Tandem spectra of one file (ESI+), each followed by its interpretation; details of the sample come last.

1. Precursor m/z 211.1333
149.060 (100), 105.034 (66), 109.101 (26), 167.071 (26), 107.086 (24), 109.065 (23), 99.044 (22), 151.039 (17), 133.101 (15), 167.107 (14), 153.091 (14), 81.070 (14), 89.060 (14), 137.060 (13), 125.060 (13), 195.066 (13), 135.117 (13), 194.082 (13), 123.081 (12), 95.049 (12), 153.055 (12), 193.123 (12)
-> Precursor loses H2O to 193.123. Fragments with one fitting formula: 135.117 C10H15+, 133.101 C10H13+, 125.060 C7H9O2+, 123.081 C8H11O+, 109.101 C8H13+, 109.065 C7H9O+, 107.086 C8H11+, 99.044 C5H7O2+, 95.049 C6H7O+, 89.060 C4H9O2+, 81.070 C6H9+. No formula scored well. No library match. Elutes at 0.2 min.

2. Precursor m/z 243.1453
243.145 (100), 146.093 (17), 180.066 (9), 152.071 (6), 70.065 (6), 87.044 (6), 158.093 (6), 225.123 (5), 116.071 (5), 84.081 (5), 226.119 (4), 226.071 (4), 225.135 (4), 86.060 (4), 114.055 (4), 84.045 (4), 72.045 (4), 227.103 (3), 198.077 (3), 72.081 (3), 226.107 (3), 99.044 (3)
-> Likely formula C10H18N4O3 ([M+H]+, ion C10H19N4O3+). Elutes at 0.5 min.
Annotated peaks: 70.065: C4H8N+; 72.045: C3H6NO+; 72.081: C4H10N+; 84.045: C4H6NO+; 84.081: C5H10N+; 86.060: C4H8NO+; 87.044: C4H7O2+; 99.044: C5H7O2+; 114.055: C5H8NO2+; 116.071: C5H10NO2+; 146.093: C5H12N3O2+ (loss of C5H7NO); 152.071: C8H10NO2+ (loss of C2H9N3O); 158.093: C6H12N3O2+ (loss of C4H7NO); 225.135: C10H17N4O2+ (loss of H2O); 226.119: C10H16N3O3+ (loss of NH3); 243.145: C10H19N4O3+ precursor

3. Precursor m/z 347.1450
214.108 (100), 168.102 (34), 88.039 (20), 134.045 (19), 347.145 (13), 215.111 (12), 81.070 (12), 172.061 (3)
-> Tentatively Cyclohexane-1,2-diaminetetraacetic acid, O=C(O)CN(CC(=O)O)C1CCCCC1N(CC(=O)O)CC(=O)O (C14H22N2O8, [M+H]+). Class: Carboxylic acids and derivatives. Elutes at 1.2 min.
Ranked candidates for C14H22N2O8 [M+H]+: Cyclohexane-1,2-diaminetetraacetic acid, O=C(O)CN(CC(=O)O)C1CCCCC1N(CC(=O)O)CC(=O)O 56%; not listed 44%
Annotated peaks: 81.070: C6H9+; 88.039: C3H6NO2+; 134.045: C4H8NO4+; 168.102: C9H14NO2+; 214.108: C10H16NO4+; 347.145: C14H23N2O8+ precursor

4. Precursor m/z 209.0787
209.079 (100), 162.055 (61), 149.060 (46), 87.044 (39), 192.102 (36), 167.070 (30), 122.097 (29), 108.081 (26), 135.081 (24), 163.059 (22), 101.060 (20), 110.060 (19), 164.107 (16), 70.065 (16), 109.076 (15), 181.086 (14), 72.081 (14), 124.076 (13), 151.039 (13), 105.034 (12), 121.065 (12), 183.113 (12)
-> Fragments with one fitting formula: 101.060 C5H9O2+, 87.044 C4H7O2+, 72.081 C4H10N+, 70.065 C4H8N+. Often a marker: 70.065 (proline immonium); isomers are possible. No formula scored well. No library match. Elutes at 0.9 min.

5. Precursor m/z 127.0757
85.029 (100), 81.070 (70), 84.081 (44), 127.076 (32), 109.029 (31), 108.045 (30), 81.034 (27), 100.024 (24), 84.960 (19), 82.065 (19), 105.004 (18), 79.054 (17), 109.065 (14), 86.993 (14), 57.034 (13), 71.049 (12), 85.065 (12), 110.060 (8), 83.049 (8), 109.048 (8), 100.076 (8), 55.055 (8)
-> Precursor loses H2O to 109.065, C3H6 to 85.029, CH2O2 to 81.070, C2H6O to 81.034. Fragments with one fitting formula: 109.065 C7H9O+, 85.065 C5H9O+, 85.029 C4H5O2+, 83.049 C5H7O+, 82.065 C5H8N+, 81.070 C6H9+, 81.034 C5H5O+, 79.054 C6H7+, 71.049 C4H7O+, 57.034 C3H5O+, 55.055 C4H7+. No formula scored well. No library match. Elutes at 0.7 min.

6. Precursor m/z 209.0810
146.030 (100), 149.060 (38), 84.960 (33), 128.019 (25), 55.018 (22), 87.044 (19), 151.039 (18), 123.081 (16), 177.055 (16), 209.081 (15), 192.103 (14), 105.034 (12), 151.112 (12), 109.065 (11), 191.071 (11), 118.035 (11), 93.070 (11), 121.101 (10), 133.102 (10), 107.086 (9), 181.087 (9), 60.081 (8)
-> The ion is C11H13O4+. Elutes at 0.2 min.

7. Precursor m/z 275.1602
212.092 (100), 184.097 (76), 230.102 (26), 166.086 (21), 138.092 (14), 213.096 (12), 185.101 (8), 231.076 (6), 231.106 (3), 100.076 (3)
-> Tentative composition C12H23N2O5+. Elutes at 0.9 min.
Annotated peaks: 138.092: C8H12NO+; 166.086: C9H12NO2+; 184.097: C9H14NO3+ (loss of C3H9NO2); 212.092: C10H14NO4+ (loss of C2H9NO); 230.102: C10H16NO5+ (loss of C2H7N)

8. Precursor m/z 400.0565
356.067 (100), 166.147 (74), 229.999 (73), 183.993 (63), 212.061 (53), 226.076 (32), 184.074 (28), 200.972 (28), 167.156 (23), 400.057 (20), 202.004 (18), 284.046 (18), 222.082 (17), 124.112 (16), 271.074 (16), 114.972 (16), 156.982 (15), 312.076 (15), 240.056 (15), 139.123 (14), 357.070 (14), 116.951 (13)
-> Likely iron adduct ion: FeC14H20N2O8+. Elutes at 1.0 min.

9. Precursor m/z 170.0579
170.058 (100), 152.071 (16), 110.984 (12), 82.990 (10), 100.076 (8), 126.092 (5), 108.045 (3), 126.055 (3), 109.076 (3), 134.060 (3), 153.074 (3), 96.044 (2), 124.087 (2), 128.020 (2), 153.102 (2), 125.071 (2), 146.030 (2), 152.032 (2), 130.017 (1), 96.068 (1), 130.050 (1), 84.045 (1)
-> Tentative composition C6H13KNO2+. This ion alone may not settle the call. Elutes at 0.3 min.

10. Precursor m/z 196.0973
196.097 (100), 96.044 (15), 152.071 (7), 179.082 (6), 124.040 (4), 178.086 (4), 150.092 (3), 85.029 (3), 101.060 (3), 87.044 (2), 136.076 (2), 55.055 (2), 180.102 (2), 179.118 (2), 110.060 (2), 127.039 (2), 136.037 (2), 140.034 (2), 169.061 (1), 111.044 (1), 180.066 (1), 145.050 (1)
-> Tentative composition C10H14NO3+. Elutes at 0.3 min.
Annotated peaks: 55.055: C4H7+; 85.029: C4H5O2+; 87.044: C4H7O2+; 96.044: C5H6NO+; 101.060: C5H9O2+ (loss of C5H5NO); 110.060: C6H8NO+ (loss of C4H6O2); 111.044: C6H7O2+ (loss of C4H7NO); 124.040: C6H6NO2+ (loss of C4H8O); 127.039: C6H7O3+ (loss of C4H7N); 136.076: C8H10NO+ (loss of C2H4O2); 140.034: C6H6NO3+ (loss of C4H8); 150.092: C9H12NO+ (loss of CH2O2); 152.071: C8H10NO2+ (loss of C2H4O); 178.086: C10H12NO2+ (loss of H2O); 180.066: C9H10NO3+ (loss of CH4); 196.097: C10H14NO3+ precursor

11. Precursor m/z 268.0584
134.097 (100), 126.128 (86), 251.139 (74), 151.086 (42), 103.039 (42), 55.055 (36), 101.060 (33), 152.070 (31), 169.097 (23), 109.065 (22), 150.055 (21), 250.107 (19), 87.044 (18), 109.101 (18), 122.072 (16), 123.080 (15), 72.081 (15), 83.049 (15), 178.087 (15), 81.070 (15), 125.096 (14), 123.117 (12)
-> Fragments with one fitting formula: 122.072 C6H8N3+, 109.065 C7H9O+, 103.039 C4H7O3+, 87.044 C4H7O2+, 83.049 C5H7O+, 81.070 C6H9+, 72.081 C4H10N+, 55.055 C4H7+. No formula scored well. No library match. Elutes at 1.0 min.

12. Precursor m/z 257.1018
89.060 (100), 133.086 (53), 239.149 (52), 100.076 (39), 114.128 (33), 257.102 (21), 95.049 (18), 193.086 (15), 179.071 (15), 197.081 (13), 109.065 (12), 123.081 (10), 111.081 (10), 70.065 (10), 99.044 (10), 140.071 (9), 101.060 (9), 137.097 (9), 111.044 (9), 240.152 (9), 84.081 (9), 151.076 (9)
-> Precursor loses C2H4O2 to 197.081, CH2O2 + H2O to 193.086, C6H10O5 to 95.049. Fragments with one fitting formula: 140.071 C7H10NO2+, 137.097 C9H13O+, 133.086 C6H13O3+, 123.081 C8H11O+, 111.081 C7H11O+, 111.044 C6H7O2+, 109.065 C7H9O+, 101.060 C5H9O2+, 100.076 C5H10NO+, 95.049 C6H7O+, 89.060 C4H9O2+, 84.081 C5H10N+, 70.065 C4H8N+. Often a marker: 133.086 (polyethylene glycol unit), 89.060 (polyethylene glycol unit); isomers are possible. No formula scored well. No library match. Elutes at 1.0 min.

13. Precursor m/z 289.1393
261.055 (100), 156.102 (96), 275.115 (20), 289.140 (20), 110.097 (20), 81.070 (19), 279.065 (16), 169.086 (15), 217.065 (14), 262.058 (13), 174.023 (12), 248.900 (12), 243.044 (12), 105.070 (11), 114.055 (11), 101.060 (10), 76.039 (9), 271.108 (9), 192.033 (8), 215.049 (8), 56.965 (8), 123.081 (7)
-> Fragments with one fitting formula: 123.081 C8H11O+, 114.055 C5H8NO2+, 110.097 C7H12N+, 105.070 C8H9+, 101.060 C5H9O2+, 81.070 C6H9+, 76.039 C2H6NO2+. No formula scored well. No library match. Elutes at 1.1 min.

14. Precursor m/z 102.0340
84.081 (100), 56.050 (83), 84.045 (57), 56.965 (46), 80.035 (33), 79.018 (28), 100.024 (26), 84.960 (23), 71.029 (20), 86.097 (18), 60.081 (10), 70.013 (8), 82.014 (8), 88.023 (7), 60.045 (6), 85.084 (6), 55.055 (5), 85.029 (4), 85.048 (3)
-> No formula scored well. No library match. Elutes at 0.2 min.

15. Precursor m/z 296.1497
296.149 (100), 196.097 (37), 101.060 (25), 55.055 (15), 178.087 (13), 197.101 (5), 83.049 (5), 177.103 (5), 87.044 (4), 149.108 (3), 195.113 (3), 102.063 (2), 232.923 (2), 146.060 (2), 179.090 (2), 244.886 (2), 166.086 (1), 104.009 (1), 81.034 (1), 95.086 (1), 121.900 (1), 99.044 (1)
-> Tentative composition C15H22NO5+. Elutes at 1.4 min.
Annotated peaks: 55.055: C4H7+; 83.049: C5H7O+; 87.044: C4H7O2+; 101.060: C5H9O2+; 146.060: C9H8NO+; 178.087: C10H12NO2+; 196.097: C10H14NO3+; 296.149: C15H22NO5+ precursor

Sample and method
Source: Homo sapiens
Mass spectrometer: Q Exactive
Study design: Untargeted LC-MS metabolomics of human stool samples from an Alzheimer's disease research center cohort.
Sample: material: stool
Study: U19 Stanford ADRC Samples
Accession: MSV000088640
